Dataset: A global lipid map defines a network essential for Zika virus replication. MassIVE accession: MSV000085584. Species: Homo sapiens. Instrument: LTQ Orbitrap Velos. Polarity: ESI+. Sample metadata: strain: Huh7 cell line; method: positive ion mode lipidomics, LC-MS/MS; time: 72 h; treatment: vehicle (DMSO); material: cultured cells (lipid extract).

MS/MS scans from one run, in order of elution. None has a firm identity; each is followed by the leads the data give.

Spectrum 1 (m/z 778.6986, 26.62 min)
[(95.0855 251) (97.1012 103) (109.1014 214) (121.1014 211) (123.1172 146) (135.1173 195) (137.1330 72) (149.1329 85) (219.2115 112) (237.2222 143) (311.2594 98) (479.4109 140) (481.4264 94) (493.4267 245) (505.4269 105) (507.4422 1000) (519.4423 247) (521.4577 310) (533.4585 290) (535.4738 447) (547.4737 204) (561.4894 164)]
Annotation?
Small ions: 149.1329 C11H17+, 137.1330 C10H17+, 135.1173 C10H15+, 123.1172 C9H15+, 121.1014 C9H13+, 109.1014 C8H13+, 97.1012 C7H13+, 95.0855 C7H11+.

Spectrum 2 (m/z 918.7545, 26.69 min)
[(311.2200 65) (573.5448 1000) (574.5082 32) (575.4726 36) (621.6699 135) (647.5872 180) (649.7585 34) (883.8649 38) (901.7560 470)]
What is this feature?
Ion formula probably C59H100NO6+. Likely class: Glycerolipids.
Peak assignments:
  573.5448: C35H73O5+
  647.5872: C41H77NO4+•
  901.7560: C59H99NO5+•

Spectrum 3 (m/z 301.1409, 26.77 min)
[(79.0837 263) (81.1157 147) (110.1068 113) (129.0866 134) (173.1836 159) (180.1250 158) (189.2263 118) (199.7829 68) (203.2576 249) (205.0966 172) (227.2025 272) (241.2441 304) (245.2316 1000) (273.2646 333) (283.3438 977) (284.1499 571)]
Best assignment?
Ion formula probably C16H22NaO4+. This scan alone may not settle the call. Some main peaks are unassigned, so the spectrum may be mixed.

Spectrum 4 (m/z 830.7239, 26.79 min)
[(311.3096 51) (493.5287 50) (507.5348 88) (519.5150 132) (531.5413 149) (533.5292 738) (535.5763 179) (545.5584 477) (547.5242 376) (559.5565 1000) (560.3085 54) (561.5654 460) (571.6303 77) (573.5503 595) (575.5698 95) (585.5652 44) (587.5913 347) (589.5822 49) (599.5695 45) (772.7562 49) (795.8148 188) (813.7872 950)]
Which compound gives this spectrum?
Ion formula probably C52H96NO6+.

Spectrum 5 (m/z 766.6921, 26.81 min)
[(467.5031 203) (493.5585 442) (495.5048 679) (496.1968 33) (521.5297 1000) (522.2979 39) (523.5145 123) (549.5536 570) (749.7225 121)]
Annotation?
Ion formula C47H92NO6+; adduct and structure open. This scan alone may not settle the call.

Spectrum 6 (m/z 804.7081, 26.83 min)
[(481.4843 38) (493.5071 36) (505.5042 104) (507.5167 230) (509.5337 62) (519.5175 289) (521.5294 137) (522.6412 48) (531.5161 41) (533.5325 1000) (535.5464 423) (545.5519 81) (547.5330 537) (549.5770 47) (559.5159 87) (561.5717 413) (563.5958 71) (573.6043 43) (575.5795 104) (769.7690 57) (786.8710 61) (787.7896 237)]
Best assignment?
Ion formula probably C50H94NO6+.

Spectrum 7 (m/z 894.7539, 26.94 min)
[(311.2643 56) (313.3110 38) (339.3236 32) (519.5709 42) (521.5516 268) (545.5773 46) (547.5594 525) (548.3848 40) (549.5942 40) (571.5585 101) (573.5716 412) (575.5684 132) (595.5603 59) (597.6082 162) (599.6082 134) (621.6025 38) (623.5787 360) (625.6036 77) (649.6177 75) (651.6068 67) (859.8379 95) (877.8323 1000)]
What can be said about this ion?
Ion formula probably C57H100NO6+.

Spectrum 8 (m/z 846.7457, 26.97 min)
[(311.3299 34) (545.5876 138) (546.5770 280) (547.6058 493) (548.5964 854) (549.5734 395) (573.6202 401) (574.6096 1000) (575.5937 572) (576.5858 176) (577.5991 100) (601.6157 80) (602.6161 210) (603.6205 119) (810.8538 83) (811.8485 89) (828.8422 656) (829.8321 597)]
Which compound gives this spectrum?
Ion formula probably C53H98NO6+. What was isolated is the M+2 isotope of that ion.

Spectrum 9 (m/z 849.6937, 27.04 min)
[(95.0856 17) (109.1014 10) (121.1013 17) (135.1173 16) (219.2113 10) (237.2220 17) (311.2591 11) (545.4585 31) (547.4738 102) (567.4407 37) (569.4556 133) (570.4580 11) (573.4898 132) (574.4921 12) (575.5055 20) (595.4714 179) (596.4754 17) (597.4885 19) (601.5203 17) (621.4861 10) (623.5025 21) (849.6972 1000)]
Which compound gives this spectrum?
Ion formula probably C53H94NaO6+.
Peak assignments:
  95.0856: C7H11+
  109.1014: C8H13+
  121.1013: C9H13+
  135.1173: C10H15+
  219.2113: C16H27+
  237.2220: C16H29O+
  311.2591: C19H35O3+
  545.4585: C35H61O4+
  547.4738: C35H63O4+
  573.4898: C37H65O4+
  575.5055: C37H67O4+
  601.5203: C39H69O4+
  621.4861: C39H66NaO4+
  849.6972: C53H94NaO6+ (precursor)

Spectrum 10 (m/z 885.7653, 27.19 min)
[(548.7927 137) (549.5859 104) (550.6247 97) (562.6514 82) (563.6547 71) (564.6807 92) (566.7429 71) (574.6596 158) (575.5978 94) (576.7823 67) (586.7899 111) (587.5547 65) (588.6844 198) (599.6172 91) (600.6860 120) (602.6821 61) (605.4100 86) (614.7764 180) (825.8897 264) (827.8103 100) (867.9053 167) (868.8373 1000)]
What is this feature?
Ion formula probably C55H101N2O6+. This ion alone may not settle the call. Some main peaks are unassigned, so the spectrum may be mixed.

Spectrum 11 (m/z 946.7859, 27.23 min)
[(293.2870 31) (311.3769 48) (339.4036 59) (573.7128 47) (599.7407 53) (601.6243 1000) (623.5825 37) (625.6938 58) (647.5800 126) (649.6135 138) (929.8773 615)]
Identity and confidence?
Ion formula probably C61H104NO6+.

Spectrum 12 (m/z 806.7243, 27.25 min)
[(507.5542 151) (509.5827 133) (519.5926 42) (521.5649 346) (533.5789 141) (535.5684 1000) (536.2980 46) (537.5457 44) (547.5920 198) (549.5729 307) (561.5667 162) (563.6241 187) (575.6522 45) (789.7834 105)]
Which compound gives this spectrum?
Ion formula C50H96NO6+; adduct and structure open. This scan alone may not settle the call.

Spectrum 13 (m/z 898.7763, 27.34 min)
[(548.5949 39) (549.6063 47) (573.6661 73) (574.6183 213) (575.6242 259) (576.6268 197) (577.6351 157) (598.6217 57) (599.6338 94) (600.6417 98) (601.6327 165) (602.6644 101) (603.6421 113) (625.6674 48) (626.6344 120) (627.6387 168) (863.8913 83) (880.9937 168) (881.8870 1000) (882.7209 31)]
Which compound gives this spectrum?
Ion formula probably C57H102NO6+. What was isolated is the M+2 isotope of that ion.

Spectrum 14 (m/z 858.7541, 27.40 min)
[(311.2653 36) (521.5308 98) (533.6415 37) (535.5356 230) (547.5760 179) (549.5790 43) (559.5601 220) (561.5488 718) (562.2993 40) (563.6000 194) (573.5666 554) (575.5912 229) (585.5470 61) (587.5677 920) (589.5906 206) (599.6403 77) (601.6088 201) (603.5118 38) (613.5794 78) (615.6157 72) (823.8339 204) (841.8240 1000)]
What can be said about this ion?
Ion formula C54H100NO6+; adduct and structure open. This scan alone may not settle the call.

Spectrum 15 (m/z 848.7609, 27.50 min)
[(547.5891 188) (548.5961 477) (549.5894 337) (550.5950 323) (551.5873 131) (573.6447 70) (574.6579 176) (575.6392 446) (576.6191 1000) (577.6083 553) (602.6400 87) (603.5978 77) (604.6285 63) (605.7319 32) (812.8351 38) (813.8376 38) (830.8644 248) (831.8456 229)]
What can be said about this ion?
Ion formula C53H100NO6+; adduct and structure open. What was isolated is the M+2 isotope of that ion.
